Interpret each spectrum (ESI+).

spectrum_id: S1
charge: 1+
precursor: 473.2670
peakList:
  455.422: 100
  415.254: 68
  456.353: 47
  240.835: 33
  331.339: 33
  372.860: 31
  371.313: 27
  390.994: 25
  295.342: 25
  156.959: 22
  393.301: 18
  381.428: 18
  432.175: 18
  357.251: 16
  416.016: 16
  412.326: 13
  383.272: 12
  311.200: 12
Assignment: Ion formula probably C26H37N2O6+. This ion alone may not settle the call. Some main peaks are unassigned, so the spectrum may be mixed. RT 4.1 min.

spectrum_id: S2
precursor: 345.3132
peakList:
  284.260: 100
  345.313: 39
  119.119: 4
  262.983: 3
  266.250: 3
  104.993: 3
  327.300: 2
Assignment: Ion formula probably C19H41N2O3+. Confidence 0.54. RT 4.3 min.
Chance of each structure for C19H40N2O3 [M+H]+: C[N+](C)([O-])CCCNC(=O)CCCCCCCCCCCCCO (in silico): 0.13 | not listed: 0.87
Peaks: 345.313: precursor | 284.260: C17H34NO2+ (loss of C2H7NO)

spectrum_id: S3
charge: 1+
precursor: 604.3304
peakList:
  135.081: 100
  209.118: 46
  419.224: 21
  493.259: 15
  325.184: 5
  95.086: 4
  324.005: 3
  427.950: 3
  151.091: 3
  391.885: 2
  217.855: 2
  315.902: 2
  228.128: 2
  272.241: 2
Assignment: [M+NH4]+ of C36H42O7, probably CC(C)(c1ccc(O)cc1)c1ccc(OCC(O)COc2ccc(C(C)(C)c3ccc(OCC(O)CO)cc3)cc2)cc1. Likely class: Benzene and substituted derivatives. Confidence 0.75. RT 4.3 min.
Chance of each structure for C36H42O7 [M+NH4]+: CC(C)(c1ccc(O)cc1)c1ccc(OCC(O)COc2ccc(C(C)(C)c3ccc(OCC(O)CO)cc3)cc2)cc1: 0.75 | CC(C)(c1ccc(OCC(O)CO)cc1)c1ccc(Oc2ccc(C(C)(C)c3ccc(OCC(O)CO)cc3)cc2)cc1: 0.04 | not listed: 0.21
Peaks: 419.224: C27H31O4+ | 209.118: C12H17O3+ (piece *C(C)(C)c1ccc(OCC(O)CO)cc1) | 135.081: C9H11O+ (piece *C(C)(C)c1ccc(O)cc1) | 95.086: C7H11+

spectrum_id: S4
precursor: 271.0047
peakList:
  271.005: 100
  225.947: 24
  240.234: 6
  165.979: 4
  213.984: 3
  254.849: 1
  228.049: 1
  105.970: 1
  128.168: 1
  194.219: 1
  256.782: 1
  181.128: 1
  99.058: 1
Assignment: Likely inorganic or metal-containing ion. Confidence 0.80. RT 3.8 min.

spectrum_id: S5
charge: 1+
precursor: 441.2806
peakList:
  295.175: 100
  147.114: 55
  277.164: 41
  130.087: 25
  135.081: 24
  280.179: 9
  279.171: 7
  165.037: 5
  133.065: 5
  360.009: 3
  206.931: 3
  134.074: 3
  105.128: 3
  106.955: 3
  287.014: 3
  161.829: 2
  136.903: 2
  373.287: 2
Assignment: Formula candidates: C23H41N2O4S+, score 0.80. The first would be C23H40N2O4S as [M+H]+. Under C23H41N2O4S+: assigned ions: 295.175 C17H27O2S+, 277.164 C17H25OS+, 165.037 C9H9OS+, 147.114 C6H15N2O2+, 135.081 C9H11O+, 133.065 C9H9O+, 130.087 C6H12NO2+. RT 4.2 min.

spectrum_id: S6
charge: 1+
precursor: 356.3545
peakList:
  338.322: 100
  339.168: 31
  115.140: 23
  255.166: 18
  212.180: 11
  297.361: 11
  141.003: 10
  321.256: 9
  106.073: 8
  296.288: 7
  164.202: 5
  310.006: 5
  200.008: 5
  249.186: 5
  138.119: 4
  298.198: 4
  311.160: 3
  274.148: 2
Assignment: Ion formula probably C22H46NO2+. Some main peaks are unassigned, so the spectrum may be mixed. RT 4.0 min.

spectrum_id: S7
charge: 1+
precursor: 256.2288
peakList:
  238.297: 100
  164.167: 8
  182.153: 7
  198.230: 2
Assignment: Ion formula probably C15H30NO2+. Some main peaks are unassigned, so the spectrum may be mixed. RT 4.0 min.

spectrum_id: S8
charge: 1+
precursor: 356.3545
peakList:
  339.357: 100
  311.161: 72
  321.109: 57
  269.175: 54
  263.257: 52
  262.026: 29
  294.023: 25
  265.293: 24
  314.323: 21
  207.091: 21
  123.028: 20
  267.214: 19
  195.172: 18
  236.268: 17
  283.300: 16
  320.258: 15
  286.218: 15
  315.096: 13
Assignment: Ion formula probably C22H46NO2+. Some main peaks are unassigned, so the spectrum may be mixed. RT 4.2 min.

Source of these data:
Species: Homo sapiens
Acquired on: LTQ Orbitrap Velos
Sample: time: 48 h; treatment: viral protein NSP4 plasmid; strain: HEK293T; material: cells
Study: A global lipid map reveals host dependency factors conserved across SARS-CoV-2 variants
